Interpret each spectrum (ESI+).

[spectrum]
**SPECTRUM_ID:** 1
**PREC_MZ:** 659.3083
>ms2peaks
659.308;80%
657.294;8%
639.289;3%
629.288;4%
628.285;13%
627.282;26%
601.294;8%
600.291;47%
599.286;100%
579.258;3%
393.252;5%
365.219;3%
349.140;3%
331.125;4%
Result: Likely formula C36H42N4O8 ([M+H]+, ion C36H43N4O8+). A better scan would help confirm this. Retention 1.6 min.
Assigned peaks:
  393.252: C25H33N2O2+
  599.286: C34H39N4O6+ (loss of C2H4O2)
  627.282: C35H39N4O7+ (loss of CH4O)
  659.308: C36H43N4O8+ precursor

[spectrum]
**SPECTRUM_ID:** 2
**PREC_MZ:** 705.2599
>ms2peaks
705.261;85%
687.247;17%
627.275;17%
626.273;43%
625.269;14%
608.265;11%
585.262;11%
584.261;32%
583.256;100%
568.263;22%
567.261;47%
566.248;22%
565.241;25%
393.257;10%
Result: Losses from the precursor: H2O to 687.247. Tentative formulas, best first: C33H39F2N4O11+, score 0.50; C35H43ClFN2O10+, score 0.50. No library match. Retention 1.6 min.

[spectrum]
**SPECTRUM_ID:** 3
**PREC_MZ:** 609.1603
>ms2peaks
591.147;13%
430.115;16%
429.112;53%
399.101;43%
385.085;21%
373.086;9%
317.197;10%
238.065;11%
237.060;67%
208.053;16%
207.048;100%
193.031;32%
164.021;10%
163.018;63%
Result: Losses from the precursor: H2O to 591.147. Tentative formulas, best first: C30H26N4NaO9+, score 0.09. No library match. Retention 1.7 min.

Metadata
Source: Lyngbya semiplena
Acquired on: impact HD
Study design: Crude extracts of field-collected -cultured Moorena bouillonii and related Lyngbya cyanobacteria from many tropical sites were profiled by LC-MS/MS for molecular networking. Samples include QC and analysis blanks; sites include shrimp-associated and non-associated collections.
Setting: Panama
Material: cyanobacterial biomass
Extract: dichloromethane-methanol (2:1)
Study: Moorena bouillonii extracts
MassIVE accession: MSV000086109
